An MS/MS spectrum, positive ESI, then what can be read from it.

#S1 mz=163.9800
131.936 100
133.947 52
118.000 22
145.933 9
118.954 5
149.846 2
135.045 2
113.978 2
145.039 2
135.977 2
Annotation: Reads as inorganic or metal-containing ion. This scan alone may not settle the call. Eluted at 85 s.

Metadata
Organism: Homo sapiens
Mass spectrometer: LTQ Orbitrap Velos (Thermo Scientific)
Preparation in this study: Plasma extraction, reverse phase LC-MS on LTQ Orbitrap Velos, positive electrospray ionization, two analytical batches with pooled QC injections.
Material: maternal plasma
Project: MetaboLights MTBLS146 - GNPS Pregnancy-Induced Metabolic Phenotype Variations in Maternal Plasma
Keywords: Homo sapiens
